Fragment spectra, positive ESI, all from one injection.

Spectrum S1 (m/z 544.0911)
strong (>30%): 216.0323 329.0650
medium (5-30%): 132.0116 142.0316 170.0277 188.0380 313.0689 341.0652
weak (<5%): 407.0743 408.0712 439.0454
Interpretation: Candidate ion formulas, none certain: C29H17F3N3O3S+, score 0.23. RT 361 s.

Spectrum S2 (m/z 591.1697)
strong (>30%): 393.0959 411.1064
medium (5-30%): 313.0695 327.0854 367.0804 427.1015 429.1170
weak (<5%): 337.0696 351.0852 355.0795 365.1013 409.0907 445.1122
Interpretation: The ion is C28H31O14+. RT 356 s.

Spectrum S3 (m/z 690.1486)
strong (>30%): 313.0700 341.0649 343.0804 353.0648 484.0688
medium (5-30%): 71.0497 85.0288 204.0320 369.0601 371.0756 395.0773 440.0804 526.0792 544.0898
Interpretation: Small ions: 85.0288 C4H5O2+, 71.0497 C4H7O+. RT 359 s.

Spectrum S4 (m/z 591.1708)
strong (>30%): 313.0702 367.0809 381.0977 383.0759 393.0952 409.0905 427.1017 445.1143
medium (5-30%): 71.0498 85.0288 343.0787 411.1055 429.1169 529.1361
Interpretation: Likely formula C28H30O14 ([M+H]+, ion C28H31O14+). Class: Flavonoids. RT 358 s.
Annotated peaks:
529.1361 C26H25O12+
445.1143 C22H21O10+
427.1017 C22H19O9+
383.0759 C20H15O8+
381.0977 C21H17O7+
367.0809 C20H15O7+
313.0702 C17H13O6+
85.0288 C4H5O2+
71.0498 C4H7O+

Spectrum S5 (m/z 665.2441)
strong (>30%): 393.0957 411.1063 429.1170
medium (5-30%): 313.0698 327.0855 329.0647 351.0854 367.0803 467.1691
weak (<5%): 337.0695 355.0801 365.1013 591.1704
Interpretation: Likely formula C32H40O15 ([M+H]+, ion C32H41O15+). RT 355 s.

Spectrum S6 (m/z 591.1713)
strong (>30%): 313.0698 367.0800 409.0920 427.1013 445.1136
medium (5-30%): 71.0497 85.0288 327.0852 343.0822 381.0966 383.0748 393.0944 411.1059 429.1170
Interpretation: Likely formula C28H30O14 ([M+H]+, ion C28H31O14+). RT 367 s.

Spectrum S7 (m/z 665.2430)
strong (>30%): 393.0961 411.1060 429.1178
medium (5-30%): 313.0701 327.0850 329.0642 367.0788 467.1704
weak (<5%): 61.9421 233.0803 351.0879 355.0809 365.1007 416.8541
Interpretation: Ion formula probably C32H41O15+. A better scan would help confirm this. RT 357 s.

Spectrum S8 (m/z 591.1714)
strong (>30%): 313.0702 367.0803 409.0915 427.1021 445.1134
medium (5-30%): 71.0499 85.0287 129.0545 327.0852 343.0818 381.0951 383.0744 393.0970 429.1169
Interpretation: Likely formula C28H30O14 ([M+H]+, ion C28H31O14+). RT 362 s.
Annotated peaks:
445.1134 C22H21O10+
427.1021 C22H19O9+
409.0915 C22H17O8+
393.0970 C22H17O7+
343.0818 C18H15O7+
313.0702 C17H13O6+
129.0545 C6H9O3+
85.0287 C4H5O2+
71.0499 C4H7O+

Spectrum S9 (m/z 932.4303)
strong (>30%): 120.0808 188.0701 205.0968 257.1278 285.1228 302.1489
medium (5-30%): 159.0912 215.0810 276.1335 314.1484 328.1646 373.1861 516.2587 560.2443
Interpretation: Small ions: 120.0808 C8H10N+. Commonly read as 120.0808 (phenylalanine immonium), though other structures fit. RT 364 s.

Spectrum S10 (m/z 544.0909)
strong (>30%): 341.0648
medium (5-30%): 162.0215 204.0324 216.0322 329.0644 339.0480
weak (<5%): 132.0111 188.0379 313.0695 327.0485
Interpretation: No confident match or formula. RT 365 s.

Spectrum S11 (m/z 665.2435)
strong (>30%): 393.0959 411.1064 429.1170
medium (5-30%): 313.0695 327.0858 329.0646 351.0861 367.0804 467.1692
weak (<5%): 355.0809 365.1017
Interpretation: Likely formula C32H40O15 ([M+H]+, ion C32H41O15+). RT 356 s.

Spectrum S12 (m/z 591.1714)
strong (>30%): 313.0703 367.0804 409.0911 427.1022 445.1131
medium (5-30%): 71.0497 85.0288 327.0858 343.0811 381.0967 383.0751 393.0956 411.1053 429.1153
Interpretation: Likely formula C28H30O14 ([M+H]+, ion C28H31O14+). Class: Flavonoids. RT 363 s.
Annotated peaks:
445.1131 C22H21O10+
427.1022 C22H19O9+
409.0911 C22H17O8+
381.0967 C21H17O7+
343.0811 C18H15O7+
327.0858 C18H15O6+
313.0703 C17H13O6+
85.0288 C4H5O2+
71.0497 C4H7O+

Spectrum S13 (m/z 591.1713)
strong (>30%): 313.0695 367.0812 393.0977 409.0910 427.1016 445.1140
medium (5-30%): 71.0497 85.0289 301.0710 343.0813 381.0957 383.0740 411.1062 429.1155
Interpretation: Likely formula C28H30O14 ([M+H]+, ion C28H31O14+). Class: Flavonoids. RT 360 s.
Annotated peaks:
445.1140 C22H21O10+
427.1016 C22H19O9+
409.0910 C22H17O8+
393.0977 C22H17O7+
367.0812 C20H15O7+
343.0813 C18H15O7+
301.0710 C16H13O6+
85.0289 C4H5O2+
71.0497 C4H7O+

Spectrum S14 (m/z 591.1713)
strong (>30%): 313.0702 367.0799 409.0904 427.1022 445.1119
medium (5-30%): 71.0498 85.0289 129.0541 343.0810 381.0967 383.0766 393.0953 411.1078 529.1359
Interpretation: Likely formula C28H30O14 ([M+H]+, ion C28H31O14+). RT 364 s.
Annotated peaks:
529.1359 C26H25O12+
427.1022 C22H19O9+
411.1078 C22H19O8+
383.0766 C20H15O8+
381.0967 C21H17O7+
343.0810 C18H15O7+
313.0702 C17H13O6+
129.0541 C6H9O3+
85.0289 C4H5O2+
71.0498 C4H7O+

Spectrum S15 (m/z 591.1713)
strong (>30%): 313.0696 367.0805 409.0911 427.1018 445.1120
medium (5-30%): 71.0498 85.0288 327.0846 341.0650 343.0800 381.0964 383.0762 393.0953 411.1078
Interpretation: Likely formula C28H30O14 ([M+H]+, ion C28H31O14+). Class: Flavonoids. RT 368 s.
Annotated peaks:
427.1018 C22H19O9+
411.1078 C22H19O8+
409.0911 C22H17O8+
383.0762 C20H15O8+
381.0964 C21H17O7+
341.0650 C18H13O7+
85.0288 C4H5O2+
71.0498 C4H7O+

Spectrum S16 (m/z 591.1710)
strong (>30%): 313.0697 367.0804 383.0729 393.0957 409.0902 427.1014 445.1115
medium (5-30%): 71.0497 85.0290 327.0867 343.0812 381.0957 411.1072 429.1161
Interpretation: Likely formula C28H30O14 ([M+H]+, ion C28H31O14+). RT 359 s.

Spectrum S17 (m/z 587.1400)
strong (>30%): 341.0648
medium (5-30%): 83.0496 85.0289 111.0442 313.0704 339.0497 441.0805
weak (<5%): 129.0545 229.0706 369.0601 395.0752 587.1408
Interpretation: Ion formula probably C28H27O14+. RT 359 s.

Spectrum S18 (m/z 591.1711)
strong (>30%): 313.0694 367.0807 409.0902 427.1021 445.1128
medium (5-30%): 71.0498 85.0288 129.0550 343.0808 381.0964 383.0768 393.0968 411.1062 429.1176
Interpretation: Likely formula C28H30O14 ([M+H]+, ion C28H31O14+). RT 361 s.
Annotated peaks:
445.1128 C22H21O10+
429.1176 C22H21O9+
427.1021 C22H19O9+
393.0968 C22H17O7+
383.0768 C20H15O8+
381.0964 C21H17O7+
367.0807 C20H15O7+
343.0808 C18H15O7+
129.0550 C6H9O3+
85.0288 C4H5O2+
71.0498 C4H7O+

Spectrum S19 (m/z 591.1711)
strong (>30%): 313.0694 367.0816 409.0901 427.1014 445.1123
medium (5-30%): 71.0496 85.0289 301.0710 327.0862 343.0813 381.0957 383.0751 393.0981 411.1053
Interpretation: Likely formula C28H30O14 ([M+H]+, ion C28H31O14+). RT 366 s.

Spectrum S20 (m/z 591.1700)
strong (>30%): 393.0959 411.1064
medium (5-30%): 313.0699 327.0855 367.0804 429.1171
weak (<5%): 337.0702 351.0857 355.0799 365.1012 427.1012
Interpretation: The ion is C28H31O14+. RT 355 s.

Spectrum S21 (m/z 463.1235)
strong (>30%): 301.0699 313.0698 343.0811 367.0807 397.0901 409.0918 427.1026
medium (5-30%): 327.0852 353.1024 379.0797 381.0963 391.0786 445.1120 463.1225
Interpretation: The ion is C22H23O11+. Class: Flavonoids. RT 354 s.
Annotated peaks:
463.1225 precursor
427.1026 C22H19O9+
409.0918 C22H17O8+
381.0963 C21H17O7+
367.0807 C20H15O7+
353.1024 C20H17O6+
343.0811 C18H15O7+

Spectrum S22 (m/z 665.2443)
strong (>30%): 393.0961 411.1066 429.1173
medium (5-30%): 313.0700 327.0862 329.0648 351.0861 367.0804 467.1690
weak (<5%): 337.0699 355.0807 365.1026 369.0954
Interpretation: Likely formula C32H40O15 ([M+H]+, ion C32H41O15+). RT 354 s.

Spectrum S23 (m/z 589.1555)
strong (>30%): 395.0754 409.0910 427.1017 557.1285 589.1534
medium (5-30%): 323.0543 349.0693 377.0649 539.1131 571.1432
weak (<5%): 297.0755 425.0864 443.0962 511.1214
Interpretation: Ion formula probably C28H29O14+. RT 354 s.
Annotated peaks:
589.1534 precursor
557.1285 C27H25O13+
427.1017 C22H19O9+
409.0910 C22H17O8+
395.0754 C21H15O8+
377.0649 C21H13O7+
297.0755 C17H13O5+

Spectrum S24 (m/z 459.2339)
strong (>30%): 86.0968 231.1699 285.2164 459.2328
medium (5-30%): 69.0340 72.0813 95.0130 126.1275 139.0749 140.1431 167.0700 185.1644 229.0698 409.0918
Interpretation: Small ions: 140.1431 C9H18N+, 126.1275 C8H16N+, 95.0130 C5H3O2+, 86.0968 C5H12N+, 72.0813 C4H10N+. Commonly read as 86.0968 (leucine or isoleucine immonium), though other structures fit. RT 367 s.

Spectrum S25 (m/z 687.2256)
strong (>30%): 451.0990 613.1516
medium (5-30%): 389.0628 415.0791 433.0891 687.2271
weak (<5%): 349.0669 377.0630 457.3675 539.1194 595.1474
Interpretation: Ion formula probably C35H35N4O11+. A better scan would help confirm this. RT 354 s.
Annotated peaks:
687.2271 precursor
539.1194 C28H19N4O8+
451.0990 C19H19N2O11+
433.0891 C19H17N2O10+
389.0628 C17H13N2O9+
377.0630 C16H13N2O9+
349.0669 C15H13N2O8+

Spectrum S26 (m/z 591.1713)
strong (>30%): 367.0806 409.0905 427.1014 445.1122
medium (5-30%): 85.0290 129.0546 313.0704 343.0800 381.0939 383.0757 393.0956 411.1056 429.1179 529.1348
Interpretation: Likely formula C28H30O14 ([M+H]+, ion C28H31O14+). RT 365 s.
Annotated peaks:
529.1348 C26H25O12+
445.1122 C22H21O10+
429.1179 C22H21O9+
383.0757 C20H15O8+
367.0806 C20H15O7+
313.0704 C17H13O6+
129.0546 C6H9O3+
85.0290 C4H5O2+

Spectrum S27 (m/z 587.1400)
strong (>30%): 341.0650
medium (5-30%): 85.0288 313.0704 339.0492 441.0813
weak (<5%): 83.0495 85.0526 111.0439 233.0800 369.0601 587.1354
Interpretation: Ion formula probably C28H27O14+. RT 362 s.
Annotated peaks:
587.1354 precursor
441.0813 C22H17O10+
369.0601 C19H13O8+
341.0650 C18H13O7+
313.0704 C17H13O6+
111.0439 C6H7O2+
85.0288 C4H5O2+
83.0495 C5H7O+

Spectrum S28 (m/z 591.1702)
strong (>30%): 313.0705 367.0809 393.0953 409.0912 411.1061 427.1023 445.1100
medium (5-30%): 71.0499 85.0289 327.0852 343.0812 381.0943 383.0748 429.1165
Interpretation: Likely formula C28H30O14 ([M+H]+, ion C28H31O14+). RT 357 s.
Annotated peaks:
427.1023 C22H19O9+
409.0912 C22H17O8+
367.0809 C20H15O7+
343.0812 C18H15O7+
313.0705 C17H13O6+
85.0289 C4H5O2+
71.0499 C4H7O+

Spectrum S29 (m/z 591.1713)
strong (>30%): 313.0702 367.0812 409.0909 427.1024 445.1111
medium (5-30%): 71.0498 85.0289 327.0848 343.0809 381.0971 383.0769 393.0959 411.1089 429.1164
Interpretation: Likely formula C28H30O14 ([M+H]+, ion C28H31O14+). RT 363 s.
Annotated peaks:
427.1024 C22H19O9+
411.1089 C22H19O8+
383.0769 C20H15O8+
381.0971 C21H17O7+
367.0812 C20H15O7+
343.0809 C18H15O7+
313.0702 C17H13O6+
85.0289 C4H5O2+
71.0498 C4H7O+

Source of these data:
Organism: Senna alexandrina
Mass spectrometer: Orbitrap Fusion
Run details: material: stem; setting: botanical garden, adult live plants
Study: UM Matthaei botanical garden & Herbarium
